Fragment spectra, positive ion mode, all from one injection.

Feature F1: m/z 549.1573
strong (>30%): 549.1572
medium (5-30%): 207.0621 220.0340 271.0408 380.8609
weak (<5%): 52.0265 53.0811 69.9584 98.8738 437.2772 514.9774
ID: Ion formula C24H30NaO13+; adduct and structure open. This ion alone may not settle the call. RT 3.1 min.

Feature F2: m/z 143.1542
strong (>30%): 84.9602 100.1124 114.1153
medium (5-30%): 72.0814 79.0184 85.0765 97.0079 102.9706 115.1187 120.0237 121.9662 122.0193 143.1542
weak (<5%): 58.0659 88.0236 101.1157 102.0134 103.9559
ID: Main product ions: 100.1124 C6H14N+, 85.0765 C4H9N2+, 72.0814 C4H10N+. Likely formula C8H18N2 ([M+H]+, ion C8H19N2+). (p = 0.74). RT 3.1 min.

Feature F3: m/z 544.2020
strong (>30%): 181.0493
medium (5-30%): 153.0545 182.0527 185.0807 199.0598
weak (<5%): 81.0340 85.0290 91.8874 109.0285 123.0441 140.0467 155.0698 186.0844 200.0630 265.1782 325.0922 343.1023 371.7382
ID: [M+NH4]+ of C24H30O13; a weak lead is COc1cc(C(=O)OCC2OC(Oc3cc(OC)c(OC)c(OC)c3)C(O)C(O)C2O)cc(OC)c1O or something close to it. Class: Tannins. (p = 0.53). RT 3.1 min.
Structure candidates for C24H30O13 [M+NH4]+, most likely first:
  COc1cc(C(=O)OCC2OC(Oc3cc(OC)c(OC)c(OC)c3)C(O)C(O)C2O)cc(OC)c1O 38%
  something else 62%

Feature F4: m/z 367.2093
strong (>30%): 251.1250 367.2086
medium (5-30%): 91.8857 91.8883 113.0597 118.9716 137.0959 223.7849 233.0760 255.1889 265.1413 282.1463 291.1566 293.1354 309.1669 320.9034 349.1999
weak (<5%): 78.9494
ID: Neutral losses: H2O to 349.1999. Tentative composition C18H32NaO6+. This scan alone may not settle the call. (p = 0.74). RT 3.2 min.

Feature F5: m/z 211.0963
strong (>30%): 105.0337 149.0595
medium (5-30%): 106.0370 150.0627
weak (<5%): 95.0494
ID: Peaks explained: 149.0595 C9H9O2+, 105.0337 C7H5O+. Likely 2-(2-Hydroxyethoxy)ethyl benzoate, O=C(OCCOCCO)c1ccccc1 (C11H14O4, [M+H]+). Class: Benzene and substituted derivatives. (p = 0.76). RT 3.2 min.
Structure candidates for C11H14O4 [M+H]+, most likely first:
  2-(2-Hydroxyethoxy)ethyl benzoate, O=C(OCCOCCO)c1ccccc1 76%
  something else 24%

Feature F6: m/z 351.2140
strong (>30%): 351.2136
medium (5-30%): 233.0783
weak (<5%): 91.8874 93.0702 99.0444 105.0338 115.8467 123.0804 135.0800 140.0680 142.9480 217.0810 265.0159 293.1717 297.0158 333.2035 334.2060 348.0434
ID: Neutral losses: H2O to 333.2035. Tentative composition C18H32NaO5+. This ion alone may not settle the call. RT 3.2 min.

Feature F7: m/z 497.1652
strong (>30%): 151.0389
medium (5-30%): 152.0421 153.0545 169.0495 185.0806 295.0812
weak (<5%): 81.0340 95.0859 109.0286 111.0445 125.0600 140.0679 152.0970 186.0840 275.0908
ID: Assigned ions: 185.0806 C9H13O4+, 151.0389 C8H7O3+. [M+H]+ of C23H28O12; a weak lead is COc1cc(C(=O)OCC2OC(Oc3cc(OC)c(OC)c(OC)c3)C(O)C(O)C2O)ccc1O or something close to it. Class: Tannins. (p = 0.53). RT 3.2 min.
Structure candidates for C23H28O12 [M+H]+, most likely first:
  COc1cc(C(=O)OCC2OC(Oc3cc(OC)c(OC)c(OC)c3)C(O)C(O)C2O)ccc1O 53%
  something else 47%

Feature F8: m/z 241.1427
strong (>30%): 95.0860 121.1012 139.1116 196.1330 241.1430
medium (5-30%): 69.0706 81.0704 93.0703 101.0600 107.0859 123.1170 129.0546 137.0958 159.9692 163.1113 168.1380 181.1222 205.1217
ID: Neutral losses: 2 H2O to 205.1217, C2H4O2 to 181.1222, C6H10O4 to 95.0860. Tentative composition C13H21O4+. (p = 0.87). RT 3.2 min.
Structure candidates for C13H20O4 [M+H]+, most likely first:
  bis(prop-2-enyl) heptanedioate, C=CCOC(=O)CCCCCC(=O)OCC=C 4%
  C#CCOC(=O)CCCCCCCCC(=O)O (in silico) 3%
  9-acetyloxynona-2,7-dienyl acetate, CC(=O)OCC=CCCCC=CCOC(C)=O 3%
  something else 90%

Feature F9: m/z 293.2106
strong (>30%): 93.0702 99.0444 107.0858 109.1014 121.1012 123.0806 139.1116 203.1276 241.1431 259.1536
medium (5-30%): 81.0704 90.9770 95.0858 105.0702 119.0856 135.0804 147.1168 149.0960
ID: Peaks explained: 123.0806 C8H11O+, 99.0444 C5H7O2+. Ion formula C18H29O3+; adduct and structure open. (p = 1.00). RT 3.2 min.

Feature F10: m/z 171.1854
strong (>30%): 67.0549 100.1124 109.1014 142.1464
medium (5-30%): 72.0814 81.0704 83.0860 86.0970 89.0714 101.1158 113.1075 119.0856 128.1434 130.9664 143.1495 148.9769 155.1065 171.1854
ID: Likely formula C10H22N2 ([M+H]+, ion C10H23N2+). (p = 0.85). RT 3.2 min.

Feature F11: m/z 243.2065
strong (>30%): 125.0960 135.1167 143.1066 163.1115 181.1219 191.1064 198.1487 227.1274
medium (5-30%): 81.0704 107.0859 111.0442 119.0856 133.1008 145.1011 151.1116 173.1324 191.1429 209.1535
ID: Neutral losses: C2H7N to 198.1487. Fragments with one fitting formula: 143.1066 C8H15O2+, 135.1167 C10H15+, 125.0960 C8H13O+, 81.0704 C6H9+. RT 3.3 min.

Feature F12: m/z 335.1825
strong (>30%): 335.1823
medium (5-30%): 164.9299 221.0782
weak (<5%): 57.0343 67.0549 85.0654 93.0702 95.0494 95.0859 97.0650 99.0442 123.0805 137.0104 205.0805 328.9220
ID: Tentative composition C17H28NaO5+. This ion alone may not settle the call. (p = 0.90). RT 3.3 min.

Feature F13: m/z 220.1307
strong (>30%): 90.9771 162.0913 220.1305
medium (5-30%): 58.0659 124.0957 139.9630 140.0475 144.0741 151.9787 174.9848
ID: Reads as inorganic or metal-containing ion. This scan alone may not settle the call. (p = 0.78). RT 3.3 min.

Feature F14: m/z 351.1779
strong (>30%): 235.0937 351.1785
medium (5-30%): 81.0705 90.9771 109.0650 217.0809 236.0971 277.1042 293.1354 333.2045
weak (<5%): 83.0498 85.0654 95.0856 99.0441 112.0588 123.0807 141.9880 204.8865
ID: Main product ions: 293.1354 C14H22NaO5+, 235.0937 C11H16NaO4+, 109.0650 C7H9O+. Likely formula C17H28O6 ([M+Na]+, ion C17H28NaO6+). (p = 0.86). RT 3.3 min.

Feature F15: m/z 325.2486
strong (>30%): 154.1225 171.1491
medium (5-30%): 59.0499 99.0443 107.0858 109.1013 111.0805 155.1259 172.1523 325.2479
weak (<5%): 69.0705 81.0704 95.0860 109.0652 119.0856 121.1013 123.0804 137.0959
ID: Fragments: 171.1491 C9H19N2O+, 154.1225 C9H16NO+, 111.0805 C7H11O+, 109.1013 C8H13+, 99.0443 C5H7O2+, 59.0499 C3H7O+. Likely formula C18H32N2O3 ([M+H]+, ion C18H33N2O3+). (p = 0.78). RT 3.3 min.

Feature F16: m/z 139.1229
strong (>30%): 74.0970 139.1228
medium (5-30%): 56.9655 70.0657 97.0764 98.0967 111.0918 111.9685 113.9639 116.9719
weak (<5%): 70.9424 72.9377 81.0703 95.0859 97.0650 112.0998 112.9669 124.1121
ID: Neutral losses: C2H4 to 111.0918, C3H6 to 97.0764. Tentative composition C8H15N2+. This spectrum alone may not be enough to confirm it. RT 3.3 min.

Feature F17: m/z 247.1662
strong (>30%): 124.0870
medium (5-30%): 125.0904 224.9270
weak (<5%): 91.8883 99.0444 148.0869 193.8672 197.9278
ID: Assigned ions: 148.0869 C8H10N3+, 124.0870 C6H10N3+. Tentative composition C12H19N6+. (p = 0.57). RT 3.3 min.

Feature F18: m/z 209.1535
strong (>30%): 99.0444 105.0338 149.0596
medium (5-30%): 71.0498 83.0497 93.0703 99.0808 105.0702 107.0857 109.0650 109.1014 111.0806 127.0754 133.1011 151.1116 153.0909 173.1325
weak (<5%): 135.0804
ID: Neutral losses: C4H8 to 153.0909. Fragments: 105.0338 C7H5O+, 99.0444 C5H7O2+. Likely formula C13H20O2 ([M+H]+, ion C13H21O2+). (p = 0.87). RT 3.3 min.

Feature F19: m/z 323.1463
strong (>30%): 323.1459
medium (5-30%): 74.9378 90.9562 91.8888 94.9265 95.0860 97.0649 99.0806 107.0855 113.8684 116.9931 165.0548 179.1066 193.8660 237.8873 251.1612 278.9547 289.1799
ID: Tentative composition C15H24NaO6+. This scan alone may not settle the call. RT 3.3 min.

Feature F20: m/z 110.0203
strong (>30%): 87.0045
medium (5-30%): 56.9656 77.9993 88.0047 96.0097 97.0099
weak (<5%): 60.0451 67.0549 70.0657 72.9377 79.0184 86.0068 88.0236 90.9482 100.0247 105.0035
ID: Reads as magnesium adduct ion (MgC2H4N3O+). This scan alone may not settle the call. (p = 0.89). RT 3.4 min.

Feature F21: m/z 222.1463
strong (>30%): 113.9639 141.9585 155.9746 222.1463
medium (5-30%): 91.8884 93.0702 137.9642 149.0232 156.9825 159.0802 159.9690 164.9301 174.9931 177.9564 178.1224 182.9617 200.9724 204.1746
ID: Reads as inorganic or metal-containing ion. (p = 0.80). RT 3.4 min.

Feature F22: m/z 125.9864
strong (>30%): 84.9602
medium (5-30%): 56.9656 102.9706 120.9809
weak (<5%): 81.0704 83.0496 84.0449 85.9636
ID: Reads as calcium adduct ion (CaC3H4NO2+). (p = 0.65). RT 3.4 min.

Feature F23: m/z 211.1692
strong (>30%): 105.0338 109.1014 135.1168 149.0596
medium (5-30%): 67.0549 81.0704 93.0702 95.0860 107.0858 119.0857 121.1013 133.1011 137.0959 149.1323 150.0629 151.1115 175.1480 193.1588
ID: Neutral losses: H2O to 193.1588, 2 H2O to 175.1480. Fragments: 135.1168 C10H15+, 109.1014 C8H13+, 107.0858 C8H11+. Likely formula C13H22O2 ([M+H]+, ion C13H23O2+). (p = 0.97). RT 3.4 min.

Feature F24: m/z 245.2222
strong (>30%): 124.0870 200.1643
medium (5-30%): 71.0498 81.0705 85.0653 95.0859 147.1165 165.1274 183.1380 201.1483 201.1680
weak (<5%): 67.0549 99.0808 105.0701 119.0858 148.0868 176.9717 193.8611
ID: Neutral losses: C2H7N to 200.1643. Fragments with one fitting formula: 85.0653 C5H9O+. RT 3.5 min.

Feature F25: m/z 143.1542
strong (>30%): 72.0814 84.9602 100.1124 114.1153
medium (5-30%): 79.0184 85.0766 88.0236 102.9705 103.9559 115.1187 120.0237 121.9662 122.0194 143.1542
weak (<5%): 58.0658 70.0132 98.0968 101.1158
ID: Assigned ions: 100.1124 C6H14N+, 72.0814 C4H10N+. Likely formula C8H18N2 ([M+H]+, ion C8H19N2+). (p = 0.74). RT 3.5 min.

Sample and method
Organism or sample type: Homo sapiens
Acquired on: Q Exactive
Study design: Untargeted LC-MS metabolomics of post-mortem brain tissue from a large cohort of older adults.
Material: brain tissue
Title: ROSMAP - U19-600 LCMS Metabolomics Sample Cohort
Keywords: brain
Repository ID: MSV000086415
